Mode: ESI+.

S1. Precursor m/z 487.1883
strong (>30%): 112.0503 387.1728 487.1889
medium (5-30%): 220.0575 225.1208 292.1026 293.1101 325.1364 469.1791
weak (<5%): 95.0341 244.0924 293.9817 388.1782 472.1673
C19H32N2NaO11+; most likely C19H32N2O11 as [M+Na]+. No structure assigned. Retention time: 0.3 min.
Assigned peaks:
- 95.0341 = C2H7O4+
- 220.0575 = C9H11NNaO4+
- 225.1208 = C9H18N2NaO3+
- 292.1026 = C11H18NO8+
- 293.1101 = C12H18N2NaO5+
- 325.1364 = C13H22N2NaO6+
- 387.1728 = C15H28N2NaO8+
- 469.1791 = C19H30N2NaO10+
- 487.1889 = C19H32N2NaO11+ (precursor)

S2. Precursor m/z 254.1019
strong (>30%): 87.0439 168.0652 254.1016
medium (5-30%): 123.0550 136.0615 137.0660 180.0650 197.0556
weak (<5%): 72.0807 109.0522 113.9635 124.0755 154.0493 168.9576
Ion formula probably C12H16NO5+. A better scan would help confirm this. Retention time: 0.4 min.
Assigned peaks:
- 72.0807 = C4H10N+
- 87.0439 = C4H7O2+
- 109.0522 = C6H7NO+•
- 124.0755 = C7H10NO+
- 154.0493 = C7H8NO3+
- 168.0652 = C8H10NO3+
- 180.0650 = C9H10NO3+
- 254.1016 = C12H16NO5+ (precursor)

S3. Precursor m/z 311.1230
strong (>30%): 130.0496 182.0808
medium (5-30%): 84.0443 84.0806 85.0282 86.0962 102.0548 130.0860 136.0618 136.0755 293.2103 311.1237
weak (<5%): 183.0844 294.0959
[M+H]+ of C14H18N2O6; a weak lead is Glutamyltyrosine, NC(CCC(=O)NC(Cc1ccc(O)cc1)C(=O)O)C(=O)O or something close to it. Likely class: Carboxylic acids and derivatives. Retention time: 0.4 min.
Assigned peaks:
- 84.0443 = C4H6NO+
- 84.0806 = C5H10N+
- 85.0282 = C4H5O2+
- 86.0962 = C5H12N+
- 102.0548 = C4H8NO2+
- 130.0496 = C5H8NO3+
- 130.0860 = C6H12NO2+
- 136.0755 = C8H10NO+
- 182.0808 = C9H12NO3+
- 311.1237 = C14H19N2O6+ (precursor)
Structure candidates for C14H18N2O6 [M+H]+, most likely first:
- Glutamyltyrosine, NC(CCC(=O)NC(Cc1ccc(O)cc1)C(=O)O)C(=O)O, p=14%
- something else, p=86%

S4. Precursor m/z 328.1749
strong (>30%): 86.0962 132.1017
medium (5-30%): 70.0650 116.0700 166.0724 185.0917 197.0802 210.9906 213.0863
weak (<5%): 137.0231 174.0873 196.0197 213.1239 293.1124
C16H26NO6+; most likely C16H25NO6 as [M+H]+. No structure assigned. Likely class: Carboxylic acids and derivatives. Retention time: 0.4 min.
Assigned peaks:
- 70.0650 = C4H8N+
- 86.0962 = C5H12N+
- 116.0700 = C5H10NO2+
- 132.1017 = C6H14NO2+
- 137.0231 = C7H5O3+
- 197.0802 = C10H13O4+

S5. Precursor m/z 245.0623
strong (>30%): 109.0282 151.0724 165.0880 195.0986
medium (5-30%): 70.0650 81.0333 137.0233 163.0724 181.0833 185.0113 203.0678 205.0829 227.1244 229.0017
Small ions: 109.0282 C6H5O2+, 81.0333 C5H5O+. No formula scored well. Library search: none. Retention time: 0.9 min.

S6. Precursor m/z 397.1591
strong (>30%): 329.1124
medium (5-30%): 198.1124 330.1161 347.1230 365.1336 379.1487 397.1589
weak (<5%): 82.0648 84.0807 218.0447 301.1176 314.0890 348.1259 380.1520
Ion formula probably C18H25N2O8+. Retention time: 1.3 min.
Assigned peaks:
- 198.1124 = C10H16NO3+
- 301.1176 = C16H17N2O4+
- 329.1124 = C17H17N2O5+
- 347.1230 = C17H19N2O6+
- 365.1336 = C17H21N2O7+
- 379.1487 = C18H23N2O7+
- 397.1589 = C18H25N2O8+ (precursor)

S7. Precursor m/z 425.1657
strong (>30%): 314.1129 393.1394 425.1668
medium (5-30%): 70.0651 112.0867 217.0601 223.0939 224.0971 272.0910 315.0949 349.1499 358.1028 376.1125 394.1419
C18H25N4O8+; most likely C18H24N4O8 as [M+H]+. No structure assigned. Retention time: 1.6 min.
Assigned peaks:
- 70.0651 = C4H8N+
- 112.0867 = C5H10N3+
- 217.0601 = C11H9N2O3+
- 272.0910 = C15H14NO4+
- 314.1129 = C16H16N3O4+
- 315.0949 = C13H17NO8+•
- 349.1499 = C16H21N4O5+
- 358.1028 = C17H16N3O6+
- 376.1125 = C17H18N3O7+
- 393.1394 = C17H21N4O7+
- 425.1668 = C18H25N4O8+ (precursor)

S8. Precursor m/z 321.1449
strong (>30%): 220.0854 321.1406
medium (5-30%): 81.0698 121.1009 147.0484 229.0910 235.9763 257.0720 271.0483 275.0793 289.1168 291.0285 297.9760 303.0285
Small ions: 121.1009 C9H13+, 81.0698 C6H9+. No formula scored well. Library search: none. Retention time: 1.7 min.

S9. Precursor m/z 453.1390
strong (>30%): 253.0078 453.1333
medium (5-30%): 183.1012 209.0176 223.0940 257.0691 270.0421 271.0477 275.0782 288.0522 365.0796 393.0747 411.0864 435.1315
No formula scored well. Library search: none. Retention time: 1.8 min.

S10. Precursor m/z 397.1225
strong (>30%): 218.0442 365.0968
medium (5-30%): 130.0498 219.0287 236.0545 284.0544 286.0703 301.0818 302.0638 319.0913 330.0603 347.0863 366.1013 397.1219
Neutral losses: CH4O to 365.0968. Small ions: 130.0498 C5H8NO3+. Tentative formulas, best first: C17H21N2O9+ (93% of fragment height). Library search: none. Retention time: 1.8 min.

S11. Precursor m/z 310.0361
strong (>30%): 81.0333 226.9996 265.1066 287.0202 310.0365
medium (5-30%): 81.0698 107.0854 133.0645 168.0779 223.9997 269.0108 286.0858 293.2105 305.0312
Probably not a sample metabolite as such: iron adduct ion, FeC12H16NO5+. A better scan would help confirm this. Retention time: 1.9 min.

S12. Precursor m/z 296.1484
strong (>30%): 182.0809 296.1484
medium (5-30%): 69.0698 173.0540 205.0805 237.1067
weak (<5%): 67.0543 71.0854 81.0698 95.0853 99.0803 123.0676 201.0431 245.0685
Ion formula probably C15H22NO5+. Retention time: 2.5 min.
Assigned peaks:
- 67.0543 = C5H7+
- 69.0698 = C5H9+
- 71.0854 = C5H11+
- 81.0698 = C6H9+
- 95.0853 = C7H11+
- 99.0803 = C6H11O+
- 182.0809 = C9H12NO3+
- 296.1484 = C15H22NO5+ (precursor)

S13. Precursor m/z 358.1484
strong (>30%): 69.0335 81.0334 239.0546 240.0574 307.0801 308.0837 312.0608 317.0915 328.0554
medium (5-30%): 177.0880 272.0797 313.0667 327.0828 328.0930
Small ions: 81.0334 C5H5O+, 69.0335 C4H5O+. No formula scored well. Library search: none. Retention time: 2.6 min.

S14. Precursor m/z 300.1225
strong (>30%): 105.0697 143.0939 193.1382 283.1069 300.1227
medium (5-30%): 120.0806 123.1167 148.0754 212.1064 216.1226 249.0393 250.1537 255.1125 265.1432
Ion formula probably C17H18NO4+. Retention time: 2.6 min.

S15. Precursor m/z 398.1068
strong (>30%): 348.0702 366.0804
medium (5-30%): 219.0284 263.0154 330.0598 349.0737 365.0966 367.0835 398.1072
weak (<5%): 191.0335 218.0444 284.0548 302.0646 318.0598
Ion formula probably C16H17N5NaO6+. Another ion of the same compound would help confirm this. Retention time: 2.6 min.
Assigned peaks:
- 218.0444 = C11H8NO4+
- 219.0284 = C11H7O5+
- 366.0804 = C15H13N5NaO5+
- 398.1072 = C16H17N5NaO6+ (precursor)

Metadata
Organism: Alternaria
MS platform: Q Exactive
Run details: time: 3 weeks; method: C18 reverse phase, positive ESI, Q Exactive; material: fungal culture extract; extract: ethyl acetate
Title: Chemical and Genetic Fungal Diversity
Tags: LCMS, ALTERNARIA
MassIVE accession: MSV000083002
